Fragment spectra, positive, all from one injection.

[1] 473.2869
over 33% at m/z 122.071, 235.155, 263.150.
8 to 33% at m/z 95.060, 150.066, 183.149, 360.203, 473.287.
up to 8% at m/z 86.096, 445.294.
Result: By mass alone: 95.060 C5H7N2+. Candidate ion formulas, none certain: C24H37N6O4+ 0.14. RT = 2.4 min

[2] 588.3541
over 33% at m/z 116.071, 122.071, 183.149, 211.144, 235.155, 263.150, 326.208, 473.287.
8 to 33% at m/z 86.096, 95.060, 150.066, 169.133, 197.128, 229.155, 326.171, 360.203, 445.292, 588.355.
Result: Tentative composition C29H46N7O6+. RT = 2.4 min.
Peak assignments: 86.096 C5H12N+; 95.060 C5H7N2+; 116.071 C5H10NO2+; 122.071 C6H8N3+; 150.066 C7H8N3O+; 169.133 C9H17N2O+; 183.149 C10H19N2O+; 197.128 C10H17N2O2+; 211.144 C11H19N2O2+; 229.155 C11H21N2O3+; 235.155 C12H19N4O+; 263.150 C13H19N4O2+; 360.203 C18H26N5O3+; 445.292 C23H37N6O3+ (loss of C6H9NO3); 473.287 C24H37N6O4+ (loss of C5H9NO2); 588.355 C29H46N7O6+ precursor

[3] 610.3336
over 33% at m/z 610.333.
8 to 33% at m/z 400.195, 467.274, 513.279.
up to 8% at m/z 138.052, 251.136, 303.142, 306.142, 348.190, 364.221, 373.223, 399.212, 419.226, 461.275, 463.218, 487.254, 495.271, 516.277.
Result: Tentative composition C29H45N7NaO6+. This ion alone may not settle the call. RT = 2.4 min.
Peak assignments: 419.226 C19H32N4NaO5+ (loss of C10H13N3O); 516.277 C24H39N5NaO6+ (loss of C5H6N2); 610.333 C29H45N7NaO6+ precursor

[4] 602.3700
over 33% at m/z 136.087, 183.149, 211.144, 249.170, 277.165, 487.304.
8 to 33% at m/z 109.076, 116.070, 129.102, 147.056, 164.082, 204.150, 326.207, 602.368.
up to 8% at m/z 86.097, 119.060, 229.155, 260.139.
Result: By mass alone: 136.087 C7H10N3+, 129.102 C6H13N2O+, 116.070 C5H10NO2+, 109.076 C6H9N2+. RT = 2.5 min

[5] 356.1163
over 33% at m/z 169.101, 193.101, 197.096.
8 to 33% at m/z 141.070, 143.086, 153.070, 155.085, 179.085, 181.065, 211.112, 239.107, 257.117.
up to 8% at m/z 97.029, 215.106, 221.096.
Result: Candidate ion formulas, none certain: C19H19ClN3O2+ 0.60; C18H19N3O3P+ 0.30. Top candidate: [M+H]+ of C19H18ClN3O2. Under C19H19ClN3O2+: main product ions: 239.107 C16H15O2+, 221.096 C16H13O+, 215.106 C14H15O2+, 211.112 C15H15O+, 197.096 C14H13O+, 193.101 C15H13+, 181.065 C13H9O+, 179.085 C14H11+, 169.101 C13H13+, 155.085 C12H11+, 153.070 C12H9+, 143.086 C11H11+, 141.070 C11H9+. RT = 2.6 min

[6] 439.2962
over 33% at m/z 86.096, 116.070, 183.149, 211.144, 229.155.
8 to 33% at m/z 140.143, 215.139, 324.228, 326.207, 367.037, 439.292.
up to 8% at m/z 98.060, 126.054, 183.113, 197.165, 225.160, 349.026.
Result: By mass alone: 140.143 C9H18N+, 116.070 C5H10NO2+, 86.096 C5H12N+. Commonly read as 86.096 (leucine or isoleucine immonium), though other structures fit. Candidate ion formulas, none certain: C27H39N2O3+ 0.19. RT = 2.6 min

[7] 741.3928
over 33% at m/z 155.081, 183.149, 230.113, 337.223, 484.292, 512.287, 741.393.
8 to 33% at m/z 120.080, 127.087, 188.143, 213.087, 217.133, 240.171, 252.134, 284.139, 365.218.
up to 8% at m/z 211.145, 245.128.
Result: Likely formula C36H52N8O9 ([M+H]+, ion C36H53N8O9+). RT = 2.6 min.
Candidates for C36H52N8O9 [M+H]+, with the chance of each: CCC(C)C(NC(=O)C1CCCN1C(=O)CNC(=O)C1CCCN1C(=O)C(N)Cc1ccccc1)C(=O)N1CCCC1C(=O)NC(CC(N)=O)C(=O)O 0.47; none of these 0.53
Peak assignments: 120.080 C8H10N+; 127.087 C6H11N2O+; 155.081 C7H11N2O2+; 183.149 C10H19N2O+; 188.143 C13H18N+; 211.145 C11H19N2O2+; 213.087 C9H13N2O4+; 217.133 C13H17N2O+; 230.113 C9H16N3O4+; 240.171 C12H22N3O2+; 245.128 C14H17N2O2+; 252.134 C12H18N3O3+; 284.139 C16H18N3O2+; 741.393 C36H53N8O9+ precursor

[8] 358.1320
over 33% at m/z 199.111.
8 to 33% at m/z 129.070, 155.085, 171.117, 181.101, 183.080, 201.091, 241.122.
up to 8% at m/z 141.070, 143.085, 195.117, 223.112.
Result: Tentative composition C16H24NO6S+. RT = 2.6 min.
Peak assignments: 129.070 C10H9+; 155.085 C12H11+; 171.117 C13H15+ (loss of C3H9NO6S); 181.101 C14H13+ (loss of C2H11NO6S); 183.080 C13H11O+ (loss of C3H13NO5S); 195.117 C15H15+ (loss of CH9NO6S); 199.111 C14H15O+ (loss of C2H9NO5S); 201.091 C13H13O2+ (loss of C3H11NO4S)

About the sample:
Source: Pseudomonas
Mass spectrometer: Q Exactive
Project: Fractions Pseudomonas
MassIVE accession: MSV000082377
